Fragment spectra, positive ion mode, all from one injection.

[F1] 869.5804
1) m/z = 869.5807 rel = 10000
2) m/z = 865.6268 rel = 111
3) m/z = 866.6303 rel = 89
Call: Best ion formula, uncertain: C42H86NaO16+. This ion alone may not settle the call. It comes off at 381 s.

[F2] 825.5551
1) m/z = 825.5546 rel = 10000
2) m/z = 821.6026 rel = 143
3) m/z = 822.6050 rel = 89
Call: Best ion formula, uncertain: C40H82NaO15+. This ion alone may not settle the call. It comes off at 382 s.

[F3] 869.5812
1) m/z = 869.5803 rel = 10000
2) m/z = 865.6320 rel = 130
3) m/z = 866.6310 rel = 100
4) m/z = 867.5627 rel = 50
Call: Best ion formula, uncertain: C42H86NaO16+. This ion alone may not settle the call. It comes off at 382 s.

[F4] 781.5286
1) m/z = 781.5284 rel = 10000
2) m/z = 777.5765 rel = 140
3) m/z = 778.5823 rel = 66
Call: Best ion formula, uncertain: C38H78NaO14+. This ion alone may not settle the call. It comes off at 383 s.

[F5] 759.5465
1) m/z = 759.5476 rel = 10000 annotation = C38H79O14+ (precursor)
2) m/z = 133.0848 rel = 4546 annotation = C6H13O3+
3) m/z = 89.0589 rel = 3743 annotation = C4H9O2+
4) m/z = 177.1115 rel = 3127 annotation = C8H17O4+
5) m/z = 257.2468 rel = 1960 annotation = C16H33O2+
6) m/z = 301.2729 rel = 1892 annotation = C18H37O3+
7) m/z = 221.1366 rel = 1442
8) m/z = 265.1647 rel = 1133 annotation = C12H25O6+
9) m/z = 309.1882 rel = 995
10) m/z = 353.2158 rel = 892 annotation = C16H33O8+
Call: [M+H]+ of C38H78O14; a weak lead is CCCCCCCCCCCCOCCOCCOCCOCCOCCOCCOCCOCCOCCOCCOCCOCCOCCO or something close to it. Likely class: Organooxygen compounds. Confidence 0.51. It comes off at 383 s.
Structure candidates for C38H78O14 [M+H]+, most likely first: CCCCCCCCCCCCOCCOCCOCCOCCOCCOCCOCCOCCOCCOCCOCCOCCOCCO 0.38; not listed 0.62

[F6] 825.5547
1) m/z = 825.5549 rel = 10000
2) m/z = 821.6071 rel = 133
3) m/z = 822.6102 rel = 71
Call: Best ion formula, uncertain: C40H82NaO15+. This ion alone may not settle the call. It comes off at 383 s.

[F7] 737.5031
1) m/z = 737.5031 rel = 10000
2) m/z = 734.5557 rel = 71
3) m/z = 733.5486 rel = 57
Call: Best ion formula, uncertain: C36H74NaO13+. This scan alone may not settle the call. It comes off at 384 s.

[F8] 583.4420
1) m/z = 583.4415 rel = 10000 annotation = C30H63O10+ (precursor)
2) m/z = 133.0856 rel = 7285 annotation = C6H13O3+
3) m/z = 89.0596 rel = 6089 annotation = C4H9O2+
4) m/z = 177.1118 rel = 5557 annotation = C8H17O4+
5) m/z = 257.2481 rel = 3057 annotation = C16H33O2+
6) m/z = 301.2748 rel = 2408
7) m/z = 415.2543 rel = 2306 annotation = C18H39O10+
8) m/z = 221.1379 rel = 1597 annotation = C10H21O5+
9) m/z = 85.1014 rel = 1276 annotation = C6H13+
10) m/z = 213.2219 rel = 1238 annotation = C14H29O+
Call: [M+H]+ of C30H62O10; a weak lead is Polidocanol, CCCCCCCCCCCCOCCOCCOCCOCCOCCOCCOCCOCCOCCO or something close to it. Likely class: Organooxygen compounds. Confidence 0.58. It comes off at 386 s.
Structure candidates for C30H62O10 [M+H]+, most likely first: Polidocanol, CCCCCCCCCCCCOCCOCCOCCOCCOCCOCCOCCOCCOCCO 0.58; not listed 0.42

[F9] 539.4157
1) m/z = 539.4153 rel = 10000 annotation = C28H59O9+ (precursor)
2) m/z = 89.0593 rel = 8882 annotation = C4H9O2+
3) m/z = 133.0852 rel = 8560 annotation = C6H13O3+
4) m/z = 177.1119 rel = 5791 annotation = C8H17O4+
5) m/z = 371.2267 rel = 3242 annotation = C16H35O9+
6) m/z = 257.2473 rel = 3132 annotation = C16H33O2+
7) m/z = 85.1012 rel = 2020 annotation = C6H13+
8) m/z = 301.2722 rel = 1936 annotation = C18H37O3+
9) m/z = 221.1368 rel = 1835
10) m/z = 213.2199 rel = 1455 annotation = C14H29O+
Call: [M+H]+ of C28H58O9; a weak lead is Octaethylene glycol monododecyl ether, CCCCCCCCCCCCOCCOCCOCCOCCOCCOCCOCCOCCO or something close to it. Likely class: Organooxygen compounds. Confidence 0.51. It comes off at 387 s.
Structure candidates for C28H58O9 [M+H]+, most likely first: Octaethylene glycol monododecyl ether, CCCCCCCCCCCCOCCOCCOCCOCCOCCOCCOCCOCCO 0.51; not listed 0.49

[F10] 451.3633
1) m/z = 89.0596 rel = 10000
2) m/z = 451.3632 rel = 9956 annotation = C24H51O7+ (precursor)
3) m/z = 133.0854 rel = 8486
4) m/z = 283.1746 rel = 5054 annotation = C12H27O7+
5) m/z = 177.1118 rel = 4590
6) m/z = 257.2480 rel = 2605 annotation = C16H33O2+
7) m/z = 85.1010 rel = 1826 annotation = C6H13+
8) m/z = 213.2209 rel = 1686 annotation = C14H29O+
9) m/z = 169.1948 rel = 1429 annotation = C12H25+
10) m/z = 301.2740 rel = 1248 annotation = C18H37O3+
Call: [M+H]+ of C24H50O7; a weak lead is Hexaethylene glycol monododecyl ether, CCCCCCCCCCCCOCCOCCOCCOCCOCCOCCO or something close to it. Likely class: Organooxygen compounds. Confidence 0.55. It comes off at 388 s.
Structure candidates for C24H50O7 [M+H]+, most likely first: Hexaethylene glycol monododecyl ether, CCCCCCCCCCCCOCCOCCOCCOCCOCCOCCO 0.55; not listed 0.45

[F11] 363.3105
1) m/z = 363.3102 rel = 10000 annotation = C20H43O5+ (precursor)
2) m/z = 89.0593 rel = 8086
3) m/z = 195.1223 rel = 7637 annotation = C8H19O5+
4) m/z = 133.0856 rel = 6016
5) m/z = 177.1113 rel = 1766
6) m/z = 85.1010 rel = 1681 annotation = C6H13+
7) m/z = 169.1942 rel = 921 annotation = C12H25+
8) m/z = 99.1164 rel = 761 annotation = C7H15+
9) m/z = 107.0694 rel = 739 annotation = C4H11O3+
10) m/z = 151.0954 rel = 731 annotation = C6H15O4+
Call: [M+H]+ of C20H42O5; a weak lead is 3,6,9,12-Tetraoxatetracosan-1-ol, CCCCCCCCCCCCOCCOCCOCCOCCO or something close to it. Likely class: Organooxygen compounds. Confidence 0.58. It comes off at 389 s.
Structure candidates for C20H42O5 [M+H]+, most likely first: 3,6,9,12-Tetraoxatetracosan-1-ol, CCCCCCCCCCCCOCCOCCOCCOCCO 0.41; not listed 0.59

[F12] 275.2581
1) m/z = 107.0696 rel = 10000 annotation = C4H11O3+
2) m/z = 89.0605 rel = 6689
3) m/z = 85.1005 rel = 2225 annotation = C6H13+
4) m/z = 99.1164 rel = 626 annotation = C7H15+
5) m/z = 170.1966 rel = 612
6) m/z = 85.0855 rel = 570
7) m/z = 213.2279 rel = 515
8) m/z = 112.1253 rel = 501
9) m/z = 108.0722 rel = 487
10) m/z = 257.1152 rel = 487
Call: Best ion formula, uncertain: C16H35O3+. This scan alone may not settle the call. Confidence 0.69. It comes off at 391 s.
Structure candidates for C16H34O3 [M+H]+, most likely first: 2-(2-dodecoxyethoxy)ethanol, CCCCCCCCCCCCOCCOCCO 0.21; not listed 0.79

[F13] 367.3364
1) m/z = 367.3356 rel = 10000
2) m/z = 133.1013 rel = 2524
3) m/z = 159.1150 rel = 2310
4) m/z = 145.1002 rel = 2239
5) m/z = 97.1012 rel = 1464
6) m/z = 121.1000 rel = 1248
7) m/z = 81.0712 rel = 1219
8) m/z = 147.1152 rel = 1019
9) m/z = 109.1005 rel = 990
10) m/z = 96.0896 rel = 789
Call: Ion formula C27H43+; adduct and structure open. It comes off at 392 s.

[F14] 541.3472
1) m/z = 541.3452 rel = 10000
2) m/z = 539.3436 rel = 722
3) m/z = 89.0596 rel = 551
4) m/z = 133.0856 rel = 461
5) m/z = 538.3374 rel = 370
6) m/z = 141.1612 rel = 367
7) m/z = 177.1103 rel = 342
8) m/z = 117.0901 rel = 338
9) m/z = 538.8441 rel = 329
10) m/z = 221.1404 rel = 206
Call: Small ions: 133.0856 C6H13O3+, 89.0596 C4H9O2+. Commonly read as 133.0856 (polyethylene glycol unit), 89.0596 (polyethylene glycol unit), though other structures fit. It comes off at 392 s.

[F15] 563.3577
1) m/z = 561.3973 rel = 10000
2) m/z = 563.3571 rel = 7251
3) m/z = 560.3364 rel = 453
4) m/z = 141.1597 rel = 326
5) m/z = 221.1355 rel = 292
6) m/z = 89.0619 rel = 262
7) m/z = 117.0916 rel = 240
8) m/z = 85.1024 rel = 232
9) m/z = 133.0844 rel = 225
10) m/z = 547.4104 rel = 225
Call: Best ion formula, uncertain: C30H52NaO8+. This ion alone may not settle the call. Some main peaks are unassigned, so the spectrum may be mixed. It comes off at 393 s.

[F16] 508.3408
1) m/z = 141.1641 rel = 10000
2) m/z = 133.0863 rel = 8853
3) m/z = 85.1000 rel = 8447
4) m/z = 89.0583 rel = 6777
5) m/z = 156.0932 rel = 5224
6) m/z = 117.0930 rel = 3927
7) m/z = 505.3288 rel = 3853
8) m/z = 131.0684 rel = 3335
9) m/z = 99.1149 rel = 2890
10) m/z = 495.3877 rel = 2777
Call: Small ions: 141.1641 C10H21+, 133.0863 C6H13O3+. Commonly read as 133.0863 (polyethylene glycol unit), though other structures fit. It comes off at 393 s.

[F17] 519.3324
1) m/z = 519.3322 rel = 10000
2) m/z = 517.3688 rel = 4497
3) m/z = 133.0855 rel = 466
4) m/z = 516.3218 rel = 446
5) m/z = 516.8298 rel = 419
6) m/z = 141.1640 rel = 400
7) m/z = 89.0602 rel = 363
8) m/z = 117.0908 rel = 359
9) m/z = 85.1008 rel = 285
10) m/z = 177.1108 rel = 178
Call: Small ions: 141.1640 C10H21+, 133.0855 C6H13O3+, 117.0908 C6H13O2+, 89.0602 C4H9O2+, 85.1008 C6H13+. It comes off at 393 s.

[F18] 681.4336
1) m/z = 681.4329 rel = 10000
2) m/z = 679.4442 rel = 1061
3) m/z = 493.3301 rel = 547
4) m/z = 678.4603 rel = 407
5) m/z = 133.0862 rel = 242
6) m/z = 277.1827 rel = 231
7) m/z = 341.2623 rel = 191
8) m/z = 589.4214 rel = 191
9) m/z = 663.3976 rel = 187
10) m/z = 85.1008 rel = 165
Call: Small ions: 133.0862 C6H13O3+, 85.1008 C6H13+. Commonly read as 133.0862 (polyethylene glycol unit), though other structures fit. It comes off at 393 s.

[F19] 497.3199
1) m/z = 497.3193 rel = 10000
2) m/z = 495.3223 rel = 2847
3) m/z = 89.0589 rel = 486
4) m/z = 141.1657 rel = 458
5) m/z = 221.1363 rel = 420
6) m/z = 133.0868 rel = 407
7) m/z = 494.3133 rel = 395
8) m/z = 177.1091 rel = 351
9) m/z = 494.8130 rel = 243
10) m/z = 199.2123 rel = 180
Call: Small ions: 89.0589 C4H9O2+. Commonly read as 89.0589 (polyethylene glycol unit), though other structures fit. It comes off at 394 s.

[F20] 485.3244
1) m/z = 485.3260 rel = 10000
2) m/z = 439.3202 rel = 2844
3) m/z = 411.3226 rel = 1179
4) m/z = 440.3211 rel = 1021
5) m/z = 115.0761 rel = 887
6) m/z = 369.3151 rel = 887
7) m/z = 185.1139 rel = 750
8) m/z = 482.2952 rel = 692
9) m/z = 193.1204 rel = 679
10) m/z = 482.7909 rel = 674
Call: Ion formula C30H45O5+; adduct and structure open. This scan alone may not settle the call. It comes off at 395 s.

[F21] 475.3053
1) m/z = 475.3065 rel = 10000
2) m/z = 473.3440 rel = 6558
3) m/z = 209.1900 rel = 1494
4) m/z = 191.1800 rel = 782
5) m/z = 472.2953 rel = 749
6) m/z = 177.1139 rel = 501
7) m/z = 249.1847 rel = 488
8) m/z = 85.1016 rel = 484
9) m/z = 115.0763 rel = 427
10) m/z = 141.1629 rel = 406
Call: Small ions: 141.1629 C10H21+, 85.1016 C6H13+. It comes off at 395 s.

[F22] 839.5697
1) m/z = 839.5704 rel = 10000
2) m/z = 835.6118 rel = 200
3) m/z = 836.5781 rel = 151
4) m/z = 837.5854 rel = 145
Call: Best ion formula, uncertain: C41H84NaO15+. This ion alone may not settle the call. It comes off at 396 s.

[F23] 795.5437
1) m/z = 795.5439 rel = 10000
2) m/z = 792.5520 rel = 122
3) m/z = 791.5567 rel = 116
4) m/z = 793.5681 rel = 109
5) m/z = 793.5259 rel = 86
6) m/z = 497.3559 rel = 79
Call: Best ion formula, uncertain: C39H80NaO14+. This ion alone may not settle the call. It comes off at 396 s.

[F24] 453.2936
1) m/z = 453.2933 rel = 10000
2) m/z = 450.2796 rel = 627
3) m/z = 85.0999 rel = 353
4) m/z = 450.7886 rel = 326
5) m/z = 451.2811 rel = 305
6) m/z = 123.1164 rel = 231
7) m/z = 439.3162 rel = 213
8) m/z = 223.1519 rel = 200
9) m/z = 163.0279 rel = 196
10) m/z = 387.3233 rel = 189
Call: Small ions: 123.1164 C9H15+. It comes off at 396 s.

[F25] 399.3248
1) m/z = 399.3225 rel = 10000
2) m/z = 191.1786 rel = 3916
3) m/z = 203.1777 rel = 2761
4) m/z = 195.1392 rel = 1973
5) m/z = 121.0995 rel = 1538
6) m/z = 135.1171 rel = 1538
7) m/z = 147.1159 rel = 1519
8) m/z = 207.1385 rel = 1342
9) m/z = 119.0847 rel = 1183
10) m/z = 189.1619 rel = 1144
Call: Small ions: 147.1159 C11H15+, 135.1171 C10H15+, 119.0847 C9H11+. It comes off at 396 s.

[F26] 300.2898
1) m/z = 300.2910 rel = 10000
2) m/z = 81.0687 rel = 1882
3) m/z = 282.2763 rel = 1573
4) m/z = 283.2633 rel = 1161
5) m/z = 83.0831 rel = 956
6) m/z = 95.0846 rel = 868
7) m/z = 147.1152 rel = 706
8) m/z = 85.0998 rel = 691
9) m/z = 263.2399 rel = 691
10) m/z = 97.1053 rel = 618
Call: Mass differences fit NH3 to 283.2633. It comes off at 397 s.

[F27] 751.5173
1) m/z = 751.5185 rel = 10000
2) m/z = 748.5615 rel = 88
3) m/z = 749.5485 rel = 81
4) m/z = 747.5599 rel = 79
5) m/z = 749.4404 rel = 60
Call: Ion formula C37H76NaO13+; adduct and structure open. This ion alone may not settle the call. It comes off at 398 s.

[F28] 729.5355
1) m/z = 141.1626 rel = 10000 annotation = C10H21+
2) m/z = 133.0853 rel = 8315 annotation = C6H13O3+
3) m/z = 89.0599 rel = 6055 annotation = C4H9O2+
4) m/z = 257.2482 rel = 5967 annotation = C16H33O2+
5) m/z = 85.1014 rel = 5674 annotation = C6H13+
6) m/z = 415.2539 rel = 5317 annotation = C18H39O10+
7) m/z = 455.2846 rel = 4683 annotation = C21H43O10+
8) m/z = 177.1118 rel = 4583 annotation = C8H17O4+
9) m/z = 117.0917 rel = 4456 annotation = C6H13O2+
10) m/z = 531.3378 rel = 2815 annotation = C24H51O12+
Call: C37H77O13+; most likely C37H76O13 as [M+H]+. No structure assigned. Likely class: Organooxygen compounds. Confidence 0.86. It comes off at 398 s.
Structure candidates for C37H76O13 [M+H]+, most likely first: CCCCCCCCCCOCC(C)OCC(C)OCC(C)OCCOCCOCCOCCOCCOCCOCCOCCOCCO (in silico) 0.12; CCCCCCCCCCCCCOCCOCCOCCOCCOCCOCCOCCOCCOCCOCCOCCOCCO 0.08; not listed 0.80

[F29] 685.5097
1) m/z = 141.1628 rel = 10000 annotation = C10H21+
2) m/z = 133.0854 rel = 8052 annotation = C6H13O3+
3) m/z = 371.2305 rel = 6992
4) m/z = 177.1113 rel = 5127 annotation = C8H17O4+
5) m/z = 469.3003 rel = 5029 annotation = C22H45O10+
6) m/z = 257.2486 rel = 4814
7) m/z = 117.0903 rel = 4526 annotation = C6H13O2+
8) m/z = 411.2561 rel = 4385
9) m/z = 429.2667 rel = 4185 annotation = C19H41O10+
10) m/z = 89.0608 rel = 4026
Call: Best ion formula, uncertain: C35H73O12+. This scan alone may not settle the call. Confidence 0.73. It comes off at 399 s.
Structure candidates for C35H72O12 [M+H]+, most likely first: CCCCCCCCCCCCCOCCOCCOCCOCCOCCOCCOCCOCCOCCOCCOCCO 0.24; not listed 0.76

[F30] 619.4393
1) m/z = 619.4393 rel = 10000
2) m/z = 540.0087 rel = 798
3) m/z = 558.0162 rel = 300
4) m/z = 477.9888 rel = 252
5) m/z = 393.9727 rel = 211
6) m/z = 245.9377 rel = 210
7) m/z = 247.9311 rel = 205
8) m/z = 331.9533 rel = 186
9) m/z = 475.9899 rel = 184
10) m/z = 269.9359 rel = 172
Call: Ion formula C31H64NaO10+; adduct and structure open. This ion alone may not settle the call. It comes off at 399 s.

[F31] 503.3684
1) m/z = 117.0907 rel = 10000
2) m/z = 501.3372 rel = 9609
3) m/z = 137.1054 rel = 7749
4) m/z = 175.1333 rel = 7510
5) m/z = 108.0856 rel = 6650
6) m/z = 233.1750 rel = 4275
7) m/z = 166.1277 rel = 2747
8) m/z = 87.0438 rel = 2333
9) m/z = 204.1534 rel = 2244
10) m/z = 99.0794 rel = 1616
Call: Small ions: 117.0907 C6H13O2+, 87.0438 C4H7O2+. It comes off at 400 s.

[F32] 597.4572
1) m/z = 141.1637 rel = 10000 annotation = C10H21+
2) m/z = 117.0899 rel = 6636 annotation = C6H13O2+
3) m/z = 257.2466 rel = 6309 annotation = C16H33O2+
4) m/z = 133.0858 rel = 5601 annotation = C6H13O3+
5) m/z = 199.2057 rel = 4866 annotation = C13H27O+
6) m/z = 85.1017 rel = 4407 annotation = C6H13+
7) m/z = 283.1750 rel = 4341 annotation = C12H27O7+
8) m/z = 177.1116 rel = 4043 annotation = C8H17O4+
9) m/z = 89.0584 rel = 3459
10) m/z = 381.2489 rel = 2688 annotation = C18H37O8+
Call: [M+H]+ of C31H64O10; probably CCCCCCCCCCOCC(C)OCC(C)OCC(C)OCCOCCOCCOCCOCCOCCO or a near isomer. Likely class: Organooxygen compounds. Confidence 0.72. It comes off at 400 s.
Structure candidates for C31H64O10 [M+H]+, most likely first: CCCCCCCCCCOCC(C)OCC(C)OCC(C)OCCOCCOCCOCCOCCOCCO 0.72; not listed 0.28

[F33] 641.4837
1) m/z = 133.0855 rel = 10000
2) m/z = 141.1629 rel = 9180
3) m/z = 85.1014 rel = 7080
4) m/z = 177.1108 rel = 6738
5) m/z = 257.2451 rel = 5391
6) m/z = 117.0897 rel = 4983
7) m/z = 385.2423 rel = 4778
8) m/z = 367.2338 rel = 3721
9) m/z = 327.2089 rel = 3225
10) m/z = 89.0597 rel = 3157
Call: [M+H]+ of C33H68O11; a weak lead is CCCCCCCCCCOCC(C)OCC(C)OCC(C)OCCOCCOCCOCCOCCOCCOCCO or something close to it. It comes off at 401 s.

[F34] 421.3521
1) m/z = 141.1634 rel = 10000 annotation = C10H21+
2) m/z = 85.1012 rel = 9014 annotation = C6H13+
3) m/z = 117.0903 rel = 5801 annotation = C6H13O2+
4) m/z = 199.2043 rel = 4617 annotation = C13H27O+
5) m/z = 99.1162 rel = 3071 annotation = C7H15+
6) m/z = 421.3504 rel = 2676 annotation = C23H49O6+ (precursor)
7) m/z = 89.0585 rel = 2053
8) m/z = 147.0990 rel = 2041
9) m/z = 101.0962 rel = 1906 annotation = C6H13O+
10) m/z = 205.1429 rel = 1510 annotation = C10H21O4+
Call: C23H49O6+; most likely C23H48O6 as [M+H]+. No structure assigned. Confidence 0.80. It comes off at 404 s.
Structure candidates for C23H48O6 [M+H]+, most likely first: CCCCCCCCCCOCC(C)OCC(C)OCC(C)OCCOCCO (in silico) 0.10; not listed 0.90
